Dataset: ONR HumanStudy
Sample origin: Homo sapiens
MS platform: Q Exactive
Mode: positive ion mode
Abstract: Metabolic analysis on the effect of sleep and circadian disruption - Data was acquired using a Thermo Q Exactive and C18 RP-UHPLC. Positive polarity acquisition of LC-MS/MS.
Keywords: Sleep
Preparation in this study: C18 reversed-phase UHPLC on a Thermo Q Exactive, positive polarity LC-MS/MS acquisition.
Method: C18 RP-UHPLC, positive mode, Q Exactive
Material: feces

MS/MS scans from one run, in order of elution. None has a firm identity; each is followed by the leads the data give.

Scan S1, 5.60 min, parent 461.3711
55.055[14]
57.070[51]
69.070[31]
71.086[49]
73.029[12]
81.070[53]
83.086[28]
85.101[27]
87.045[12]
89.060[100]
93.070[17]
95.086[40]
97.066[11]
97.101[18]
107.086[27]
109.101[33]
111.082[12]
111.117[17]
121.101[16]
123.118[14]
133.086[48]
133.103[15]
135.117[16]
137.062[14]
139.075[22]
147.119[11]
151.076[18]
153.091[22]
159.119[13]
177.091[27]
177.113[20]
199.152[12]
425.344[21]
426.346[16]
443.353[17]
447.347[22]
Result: Fragments with one fitting formula: 135.117 C10H15+, 121.101 C9H13+, 111.117 C8H15+, 111.082 C7H11O+, 109.101 C8H13+, 107.086 C8H11+, 97.101 C7H13+, 97.066 C6H9O+, 95.086 C7H11+, 93.070 C7H9+, 89.060 C4H9O2+, 87.045 C4H7O2+, 85.101 C6H13+, 83.086 C6H11+, 81.070 C6H9+, 73.029 C3H5O2+, 71.086 C5H11+, 69.070 C5H9+, 57.070 C4H9+, 55.055 C4H7+. Commonly read as 89.060 (polyethylene glycol unit), though other structures fit. Formula: undetermined. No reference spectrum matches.

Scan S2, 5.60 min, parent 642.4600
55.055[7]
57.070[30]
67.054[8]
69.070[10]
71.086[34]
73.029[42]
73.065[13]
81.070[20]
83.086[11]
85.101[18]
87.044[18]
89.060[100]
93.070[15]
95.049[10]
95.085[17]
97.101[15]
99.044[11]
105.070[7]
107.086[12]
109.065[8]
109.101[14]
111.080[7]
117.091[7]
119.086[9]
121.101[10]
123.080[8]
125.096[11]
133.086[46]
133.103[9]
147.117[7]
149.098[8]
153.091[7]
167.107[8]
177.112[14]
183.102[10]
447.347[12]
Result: Fragments with one fitting formula: 147.117 C11H15+, 121.101 C9H13+, 119.086 C9H11+, 109.101 C8H13+, 107.086 C8H11+, 105.070 C8H9+, 97.101 C7H13+, 95.085 C7H11+, 93.070 C7H9+, 89.060 C4H9O2+, 87.044 C4H7O2+, 85.101 C6H13+, 83.086 C6H11+, 81.070 C6H9+, 73.029 C3H5O2+, 71.086 C5H11+, 69.070 C5H9+, 67.054 C5H7+, 57.070 C4H9+, 55.055 C4H7+. Commonly read as 89.060 (polyethylene glycol unit), though other structures fit. Tentative formulas, best first: C35H64NO9+, score 0.17. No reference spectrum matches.

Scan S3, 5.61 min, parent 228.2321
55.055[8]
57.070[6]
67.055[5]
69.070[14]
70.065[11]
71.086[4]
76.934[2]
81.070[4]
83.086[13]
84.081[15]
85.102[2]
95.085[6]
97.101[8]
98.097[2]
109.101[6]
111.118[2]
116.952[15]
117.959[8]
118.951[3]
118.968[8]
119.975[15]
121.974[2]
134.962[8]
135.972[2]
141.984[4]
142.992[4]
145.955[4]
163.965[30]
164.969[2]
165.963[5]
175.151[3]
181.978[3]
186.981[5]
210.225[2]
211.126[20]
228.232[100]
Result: Likely formula C14H29NO ([M+H]+, ion C14H30NO+).

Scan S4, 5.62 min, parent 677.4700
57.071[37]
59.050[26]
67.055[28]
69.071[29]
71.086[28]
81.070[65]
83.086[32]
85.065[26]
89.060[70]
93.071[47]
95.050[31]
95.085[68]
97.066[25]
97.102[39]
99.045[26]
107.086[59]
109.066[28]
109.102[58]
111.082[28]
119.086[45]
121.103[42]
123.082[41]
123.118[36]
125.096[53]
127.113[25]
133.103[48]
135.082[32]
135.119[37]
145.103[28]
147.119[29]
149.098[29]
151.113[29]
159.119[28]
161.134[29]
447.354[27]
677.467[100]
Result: Fragments with one fitting formula: 123.118 C9H15+, 119.086 C9H11+, 111.082 C7H11O+, 109.102 C8H13+, 109.066 C7H9O+, 107.086 C8H11+, 99.045 C5H7O2+, 97.102 C7H13+, 97.066 C6H9O+, 95.085 C7H11+, 95.050 C6H7O+, 93.071 C7H9+, 89.060 C4H9O2+, 83.086 C6H11+, 81.070 C6H9+, 71.086 C5H11+, 69.071 C5H9+, 67.055 C5H7+, 59.050 C3H7O+, 57.071 C4H9+. Commonly read as 89.060 (polyethylene glycol unit), though other structures fit. Formula: undetermined. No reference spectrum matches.

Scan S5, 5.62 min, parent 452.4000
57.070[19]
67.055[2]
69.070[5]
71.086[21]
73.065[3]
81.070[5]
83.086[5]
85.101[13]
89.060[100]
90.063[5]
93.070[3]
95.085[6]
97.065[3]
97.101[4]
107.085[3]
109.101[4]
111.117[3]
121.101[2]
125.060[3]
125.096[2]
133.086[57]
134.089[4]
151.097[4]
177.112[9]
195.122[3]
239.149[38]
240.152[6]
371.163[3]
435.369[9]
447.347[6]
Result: Fragments with one fitting formula: 95.085 C7H11+, 89.060 C4H9O2+, 85.101 C6H13+, 83.086 C6H11+, 71.086 C5H11+, 69.070 C5H9+, 57.070 C4H9+. Commonly read as 89.060 (polyethylene glycol unit), though other structures fit. Formula: undetermined. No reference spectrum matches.

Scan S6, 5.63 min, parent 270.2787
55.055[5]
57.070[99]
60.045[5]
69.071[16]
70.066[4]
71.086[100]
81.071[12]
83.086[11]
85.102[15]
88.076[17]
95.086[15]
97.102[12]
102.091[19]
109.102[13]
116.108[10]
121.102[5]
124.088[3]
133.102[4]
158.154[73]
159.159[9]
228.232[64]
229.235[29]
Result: Losses from the precursor: C3H6 to 228.232. Tentative formulas, best first: C17H36NO+, score 0.75. The first would be C17H35NO as [M+H]+. Assuming C17H36NO+: fragment formulas: 228.232 C14H30NO+, 158.154 C9H20NO+, 121.102 C9H13+, 116.108 C6H14NO+, 109.102 C8H13+, 102.091 C5H12NO+, 97.102 C7H13+, 95.086 C7H11+, 88.076 C4H10NO+, 85.102 C6H13+, 83.086 C6H11+, 81.071 C6H9+, 71.086 C5H11+, 69.071 C5H9+, 60.045 C2H6NO+, 57.070 C4H9+, 55.055 C4H7+. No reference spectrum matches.

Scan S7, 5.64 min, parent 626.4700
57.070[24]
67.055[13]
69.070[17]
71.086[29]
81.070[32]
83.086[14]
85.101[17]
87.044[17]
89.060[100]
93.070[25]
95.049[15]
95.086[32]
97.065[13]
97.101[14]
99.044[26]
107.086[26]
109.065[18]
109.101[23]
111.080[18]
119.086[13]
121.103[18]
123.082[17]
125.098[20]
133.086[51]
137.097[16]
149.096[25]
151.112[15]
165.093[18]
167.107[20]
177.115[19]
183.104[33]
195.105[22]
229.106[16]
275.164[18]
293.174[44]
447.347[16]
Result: Fragments with one fitting formula: 119.086 C9H11+, 109.101 C8H13+, 107.086 C8H11+, 97.101 C7H13+, 95.086 C7H11+, 93.070 C7H9+, 89.060 C4H9O2+, 87.044 C4H7O2+, 85.101 C6H13+, 83.086 C6H11+, 81.070 C6H9+, 71.086 C5H11+, 69.070 C5H9+, 67.055 C5H7+, 57.070 C4H9+. Commonly read as 89.060 (polyethylene glycol unit), though other structures fit. Formula: undetermined. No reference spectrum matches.

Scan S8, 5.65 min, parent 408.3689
57.070[25] C4H9+
69.070[5] C5H9+
71.086[26] C5H11+
81.070[6] C6H9+
83.086[4] C6H11+
85.101[18] C6H13+
89.060[100]
90.063[5]
93.070[4] C7H9+
95.085[4] C7H11+
97.101[5] C7H13+
107.070[7] C4H11O3+
109.066[3]
109.102[3]
111.118[2]
121.103[3]
133.086[40]
134.091[3]
135.118[2]
151.096[6] C6H15O4+
177.112[9]
184.073[8]
195.123[32] C8H19O5+
196.127[4]
257.048[3]
264.272[3]
391.342[22] C22H47O5+ (NH3 lost)
392.346[7]
Result: [M+NH4]+ of C22H46O5; a weak lead is 2-[2-[2-(2-tetradecoxyethoxy)ethoxy]ethoxy]ethanol, CCCCCCCCCCCCCCOCCOCCOCCOCCO or something close to it. Class: Organooxygen compounds. (p = 0.69).
Chance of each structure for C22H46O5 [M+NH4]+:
  2-[2-[2-(2-tetradecoxyethoxy)ethoxy]ethoxy]ethanol, CCCCCCCCCCCCCCOCCOCCOCCOCCO, p=69%
  none of these, p=31%

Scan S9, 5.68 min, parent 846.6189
57.071[17] C4H9+
59.050[14] C3H7O+
67.055[12] C5H7+
69.071[10] C5H9+
71.050[5] C4H7O+
71.086[14] C5H11+
81.071[12] C6H9+
83.086[11] C6H11+
87.045[5] C4H7O2+
89.060[40]
93.070[6] C7H9+
95.050[6] C6H7O+
95.086[20] C7H11+
97.102[16] C7H13+
99.045[8] C5H7O2+
105.070[6] C8H9+
107.086[20] C8H11+
109.066[10] C7H9O+
109.102[14] C8H13+
111.081[10] C7H11O+
119.087[10] C9H11+
121.102[5] C9H13+
123.082[13]
125.098[16]
127.077[5] C7H11O2+
133.087[20]
133.103[5]
149.098[6]
151.076[6] C9H11O2+
159.118[5]
167.109[11]
207.142[5]
227.130[11]
283.234[5]
283.262[100] C18H35O2+
284.267[25]
Result: Likely the lipid PS 40:1 (C46H88NO10P, [M+H]+). This scan alone may not settle the call. (p = 0.71)

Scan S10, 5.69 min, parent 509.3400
55.055[25] C4H7+
57.070[64] C4H9+
59.050[24] C3H7O+
67.055[23] C5H7+
69.070[34] C5H9+
71.086[46] C5H11+
73.029[27] C3H5O2+
81.070[79] C6H9+
83.086[36] C6H11+
85.101[32] C6H13+
89.060[100]
93.070[48] C7H9+
95.049[36] C6H7O+
95.086[61] C7H11+
97.066[26] C6H9O+
97.101[39] C7H13+
99.044[60] C5H7O2+
105.070[38] C8H9+
107.085[59] C8H11+
109.101[52] C8H13+
111.082[24] C7H11O+
119.086[33] C9H11+
121.101[44] C9H13+
125.096[40]
133.086[52]
133.101[60] C10H13+
135.117[34] C10H15+
147.117[41] C11H15+
149.098[23]
149.132[32] C11H17+
175.112[39] C12H15O+
193.122[59] C12H17O2+
201.167[27]
283.179[26]
447.347[38] C26H48NaO4+ (CH2O3 lost)
449.350[27] C24H49O7+ (C3HNa lost)
Result: Ion formula probably C27H50NaO7+.

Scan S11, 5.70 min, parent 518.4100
55.054[3]
57.033[2]
57.069[10] C4H9+
57.072[4]
67.053[6] C5H7+
69.069[4]
71.084[9] C5H11+
81.069[10] C6H9+
83.084[11] C6H11+
85.100[7] C6H13+
89.058[4]
93.068[3]
95.084[12]
97.100[30]
107.084[8]
109.100[8]
123.117[8] C9H15+
125.096[47]
126.100[4]
135.081[4] C9H11O+
143.107[4]
153.091[4]
171.102[10] C9H15O3+
189.112[47] C9H17O4+
190.116[5]
227.128[100] C12H19O4+
228.131[15]
239.237[3]
245.138[51] C12H21O5+
246.141[7]
313.273[60] C19H37O3+
314.276[14]
447.347[4] C28H47O4+ (H9NO3 lost)
483.368[56] C28H51O6+ (H2O + NH3 lost)
484.372[18]
485.378[3]
Result: Ion formula probably C28H56NO7+.

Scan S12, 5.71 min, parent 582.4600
55.055[6] C4H7+
57.070[30] C4H9+
67.016[6]
69.070[11] C5H9+
71.086[25] C5H11+
73.065[9] C4H9O+
81.070[7] C6H9+
83.086[11] C6H11+
85.101[19] C6H13+
87.045[7] C4H7O2+
89.060[100] C4H9O2+
90.063[5]
93.070[5] C7H9+
95.086[6] C7H11+
97.066[3]
97.101[9] C7H13+
99.044[4]
107.085[5] C8H11+
109.066[3]
109.101[5] C8H13+
111.082[4]
111.117[5] C8H15+
117.093[4]
123.080[4]
133.086[40] C6H13O3+
144.077[7]
166.090[9]
177.112[12] C8H17O4+
188.103[8]
210.117[6]
283.180[4]
283.262[60] C18H35O2+
284.266[12]
333.188[4]
377.215[5]
447.347[7]
Result: [M+NH4]+ of C30H60O9; a weak lead is CCCCCCCCCCCCCCCC(=O)OCCOCCOCCOCCOCCOCCOCCO or something close to it. (p = 0.66).
Chance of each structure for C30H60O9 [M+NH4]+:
  CCCCCCCCCCCCCCCC(=O)OCCOCCOCCOCCOCCOCCOCCO, p=66%
  none of these, p=34%

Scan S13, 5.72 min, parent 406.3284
57.071[6] C4H9+
69.071[2]
71.086[5] C5H11+
81.070[4] C6H9+
83.086[2]
89.060[10]
95.086[3]
109.102[4] C8H13+
133.087[2]
184.076[2]
195.126[2]
283.262[11] C18H35O2+
284.270[5]
360.323[88] C22H43NNaO+ (CH2O2 lost)
361.326[24]
406.329[100] C23H45NNaO3+ (precursor)
Result: Likely formula C23H45NO3 ([M+Na]+, ion C23H45NNaO3+). Another ion of the same compound would help confirm this. (p = 0.90)

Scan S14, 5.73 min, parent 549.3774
55.055[6] C4H7+
57.068[8]
57.071[34] C4H9+
67.055[16] C5H7+
69.045[8]
69.070[10] C5H9+
71.086[24] C5H11+
73.029[6] C3H5O2+
73.065[7] C4H9O+
81.070[18] C6H9+
83.011[6] C2H4NaO2+
83.086[16] C6H11+
85.065[6] C5H9O+
85.102[22] C6H13+
87.045[18] C4H7O2+
89.060[100]
93.070[7] C7H9+
95.050[6] C6H7O+
95.086[21] C7H11+
99.045[7] C5H7O2+
107.086[7] C8H11+
109.066[7] C7H9O+
109.103[17]
119.086[11] C9H11+
121.102[6] C9H13+
123.043[5]
125.097[8]
133.086[38]
133.103[6]
135.081[5] C9H11O+
163.075[27] C10H11O2+
177.114[14]
207.138[5] C13H19O2+
237.113[7] C13H17O4+
249.147[7]
447.353[18]
Result: Likely formula C30H54O7 ([M+Na]+, ion C30H54NaO7+). Another ion of the same compound would help confirm this. (p = 0.75)

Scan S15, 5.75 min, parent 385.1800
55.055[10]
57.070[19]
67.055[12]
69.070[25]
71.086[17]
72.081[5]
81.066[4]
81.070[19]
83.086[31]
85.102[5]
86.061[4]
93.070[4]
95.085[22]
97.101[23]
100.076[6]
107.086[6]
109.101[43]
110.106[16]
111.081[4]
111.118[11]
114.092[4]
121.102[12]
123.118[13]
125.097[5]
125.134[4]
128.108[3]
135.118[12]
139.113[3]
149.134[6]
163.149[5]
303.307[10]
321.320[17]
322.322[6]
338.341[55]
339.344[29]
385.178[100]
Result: Fragments with one fitting formula: 163.149 C12H19+, 149.134 C11H17+, 139.113 C9H15O+, 128.108 C7H14NO+, 125.134 C9H17+, 123.118 C9H15+, 121.102 C9H13+, 114.092 C6H12NO+, 111.118 C8H15+, 111.081 C7H11O+, 109.101 C8H13+, 107.086 C8H11+, 97.101 C7H13+, 95.085 C7H11+, 93.070 C7H9+, 86.061 C4H8NO+, 85.102 C6H13+, 83.086 C6H11+, 81.070 C6H9+, 72.081 C4H10N+, 71.086 C5H11+, 69.070 C5H9+, 67.055 C5H7+, 57.070 C4H9+, 55.055 C4H7+. Formula: undetermined. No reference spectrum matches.

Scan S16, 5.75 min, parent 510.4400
57.070[39] C4H9+
69.071[19] C5H9+
71.086[33] C5H11+
81.070[41] C6H9+
83.086[16] C6H11+
85.066[9] C5H9O+
85.102[29] C6H13+
89.060[100]
93.071[22] C7H9+
95.050[17] C6H7O+
95.086[39] C7H11+
97.066[11] C6H9O+
97.102[10] C7H13+
99.045[20] C5H7O2+
105.071[8] C8H9+
107.087[27] C8H11+
109.066[19] C7H9O+
109.102[29] C8H13+
119.087[19] C9H11+
121.102[22] C9H13+
123.082[8]
123.118[11] C9H15+
125.061[8] C7H9O2+
133.086[61]
133.103[21]
135.082[9] C9H11O+
135.118[25]
147.119[11]
149.098[19]
149.134[10] C11H17+
151.113[18] C10H15O+
165.092[10] C10H13O2+
175.114[18]
177.115[17]
193.123[35] C12H17O2+
447.353[8]
Result: Likely formula C27H56O7 ([M+NH4]+, ion C27H60NO7+). This scan alone may not settle the call. (p = 0.75).
Chance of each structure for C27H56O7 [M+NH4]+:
  CCCCCCCCCCCCCCCOCCOCCOCCOCCOCCOCCO, p=45%
  none of these, p=55%
